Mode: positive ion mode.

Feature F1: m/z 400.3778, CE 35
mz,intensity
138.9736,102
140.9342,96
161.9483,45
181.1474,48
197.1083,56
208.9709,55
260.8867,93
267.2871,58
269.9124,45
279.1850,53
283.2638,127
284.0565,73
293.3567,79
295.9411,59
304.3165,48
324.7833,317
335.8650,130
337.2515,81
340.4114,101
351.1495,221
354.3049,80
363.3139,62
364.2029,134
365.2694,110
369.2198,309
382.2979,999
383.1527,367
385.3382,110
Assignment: Tentative composition C24H50NO3+. A better scan would help confirm this. Much of the strong signal is not assigned to this ion. Retention time: 4928 s.

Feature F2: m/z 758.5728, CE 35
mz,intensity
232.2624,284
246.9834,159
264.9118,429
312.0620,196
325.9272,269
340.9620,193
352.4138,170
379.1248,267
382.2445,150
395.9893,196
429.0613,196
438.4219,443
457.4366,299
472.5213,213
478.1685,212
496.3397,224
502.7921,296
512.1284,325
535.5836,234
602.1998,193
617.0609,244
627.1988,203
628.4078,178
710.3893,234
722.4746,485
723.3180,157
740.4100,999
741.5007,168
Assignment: Tentative composition C42H81NO8P+. A better scan would help confirm this. Much of the strong signal is not assigned to this ion. Retention time: 4928 s.

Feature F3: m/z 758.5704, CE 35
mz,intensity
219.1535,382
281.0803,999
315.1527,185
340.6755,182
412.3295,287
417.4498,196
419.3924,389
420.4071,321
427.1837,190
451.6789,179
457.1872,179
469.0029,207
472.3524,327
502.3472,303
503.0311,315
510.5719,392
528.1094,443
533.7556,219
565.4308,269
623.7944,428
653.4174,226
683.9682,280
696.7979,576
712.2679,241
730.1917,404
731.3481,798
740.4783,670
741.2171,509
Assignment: Tentative composition C42H81NO8P+. A better scan would help confirm this. Much of the strong signal is not assigned to this ion. Retention time: 4973 s.

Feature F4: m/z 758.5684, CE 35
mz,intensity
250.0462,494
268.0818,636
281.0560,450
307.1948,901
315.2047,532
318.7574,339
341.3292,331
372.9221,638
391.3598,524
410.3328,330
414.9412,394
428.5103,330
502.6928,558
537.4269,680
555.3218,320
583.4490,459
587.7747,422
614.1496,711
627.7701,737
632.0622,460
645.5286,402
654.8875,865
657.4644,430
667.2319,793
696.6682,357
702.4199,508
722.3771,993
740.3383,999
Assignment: Tentative composition C42H81NO8P+. Much of the strong signal is not assigned to this ion. Retention time: 5000 s.

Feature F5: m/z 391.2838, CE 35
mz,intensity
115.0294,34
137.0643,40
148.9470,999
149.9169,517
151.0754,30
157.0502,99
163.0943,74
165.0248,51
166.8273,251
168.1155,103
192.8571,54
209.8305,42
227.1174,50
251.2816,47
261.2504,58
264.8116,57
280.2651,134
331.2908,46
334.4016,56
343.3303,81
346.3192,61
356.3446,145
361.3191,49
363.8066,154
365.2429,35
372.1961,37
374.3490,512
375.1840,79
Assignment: Tentative composition C24H39O4+. Much of the strong signal is not assigned to this ion. Retention time: 5040 s.

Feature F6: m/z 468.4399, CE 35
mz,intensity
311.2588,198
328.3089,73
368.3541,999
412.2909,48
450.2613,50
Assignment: Ranked ion formulas (unconfirmed): C29H58NO3+, score 0.83. The first would be C29H57NO3 as [M+H]+. If C29H58NO3+: assigned ions: 368.3541 C23H46NO2+, 311.2588 C19H35O3+. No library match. Retention time: 5061 s.

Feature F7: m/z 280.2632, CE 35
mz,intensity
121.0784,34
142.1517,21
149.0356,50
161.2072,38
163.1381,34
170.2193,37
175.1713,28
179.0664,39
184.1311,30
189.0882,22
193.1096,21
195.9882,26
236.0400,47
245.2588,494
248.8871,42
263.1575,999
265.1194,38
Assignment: Tentative composition C18H34NO+. A better scan would help confirm this. Much of the strong signal is not assigned to this ion. Retention time: 5100 s.

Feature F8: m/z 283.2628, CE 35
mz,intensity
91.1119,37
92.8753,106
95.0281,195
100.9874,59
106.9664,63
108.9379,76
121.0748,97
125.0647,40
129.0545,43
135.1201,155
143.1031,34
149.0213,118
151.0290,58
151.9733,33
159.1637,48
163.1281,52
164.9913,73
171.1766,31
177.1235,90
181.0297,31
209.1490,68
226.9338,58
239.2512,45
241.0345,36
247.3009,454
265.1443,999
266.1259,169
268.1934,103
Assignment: Tentative composition C18H35O2+. Much of the strong signal is not assigned to this ion. Retention time: 5109 s.

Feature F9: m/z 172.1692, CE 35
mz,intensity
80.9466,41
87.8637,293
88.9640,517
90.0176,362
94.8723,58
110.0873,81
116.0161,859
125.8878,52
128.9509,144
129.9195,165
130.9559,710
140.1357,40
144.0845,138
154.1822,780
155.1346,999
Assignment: Tentative composition C10H22NO+. Much of the strong signal is not assigned to this ion. Retention time: 5113 s.

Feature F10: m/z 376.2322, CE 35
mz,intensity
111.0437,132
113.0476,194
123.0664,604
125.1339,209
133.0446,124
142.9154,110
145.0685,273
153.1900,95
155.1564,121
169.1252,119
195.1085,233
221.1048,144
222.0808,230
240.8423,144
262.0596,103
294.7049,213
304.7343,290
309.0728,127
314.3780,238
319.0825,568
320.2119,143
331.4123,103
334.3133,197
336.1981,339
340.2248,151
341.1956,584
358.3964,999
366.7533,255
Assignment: Precursor loses H2O + NH3 to 341.1956. No confident formula. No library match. The spectrum may be mixed. Retention time: 5118 s.

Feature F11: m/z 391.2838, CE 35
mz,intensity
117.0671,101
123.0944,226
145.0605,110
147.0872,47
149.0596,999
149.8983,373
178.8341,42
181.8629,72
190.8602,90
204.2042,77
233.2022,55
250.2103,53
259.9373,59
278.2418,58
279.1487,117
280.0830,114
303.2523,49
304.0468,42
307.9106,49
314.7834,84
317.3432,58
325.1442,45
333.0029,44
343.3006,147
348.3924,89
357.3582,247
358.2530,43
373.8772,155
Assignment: Tentative composition C24H39O4+. Much of the strong signal is not assigned to this ion. Retention time: 5118 s.

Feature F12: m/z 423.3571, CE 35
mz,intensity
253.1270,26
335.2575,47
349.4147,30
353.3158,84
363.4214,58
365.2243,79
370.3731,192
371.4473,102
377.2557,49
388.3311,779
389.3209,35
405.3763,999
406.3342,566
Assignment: Tentative composition C25H47N2O3+. A better scan would help confirm this. Much of the strong signal is not assigned to this ion. Retention time: 5169 s.

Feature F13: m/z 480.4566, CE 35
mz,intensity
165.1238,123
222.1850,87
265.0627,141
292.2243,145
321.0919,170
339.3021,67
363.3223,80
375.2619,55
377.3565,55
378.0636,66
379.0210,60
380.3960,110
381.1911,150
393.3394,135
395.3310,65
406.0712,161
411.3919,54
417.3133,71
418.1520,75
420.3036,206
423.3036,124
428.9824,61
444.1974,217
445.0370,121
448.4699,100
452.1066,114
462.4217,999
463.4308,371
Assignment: Precursor loses NH3 to 463.4308. No confident formula. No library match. Retention time: 5170 s.

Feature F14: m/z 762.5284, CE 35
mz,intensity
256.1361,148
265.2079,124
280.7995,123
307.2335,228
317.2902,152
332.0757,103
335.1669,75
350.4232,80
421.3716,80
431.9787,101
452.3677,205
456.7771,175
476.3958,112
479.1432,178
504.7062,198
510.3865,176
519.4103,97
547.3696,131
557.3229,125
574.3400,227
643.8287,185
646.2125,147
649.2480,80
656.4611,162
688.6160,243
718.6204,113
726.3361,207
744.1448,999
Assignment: Tentative composition C40H77NO10P+. Much of the strong signal is not assigned to this ion. Retention time: 5178 s.

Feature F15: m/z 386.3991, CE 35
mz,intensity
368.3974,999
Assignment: Tentative composition C24H52NO2+. A better scan would help confirm this. Much of the strong signal is not assigned to this ion. Retention time: 5183 s.

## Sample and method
Mass spectrometer: LTQ-FT (Thermo Fisher Scientific)
Sample: blank injection
Dataset: LC-MS analysis of parsley
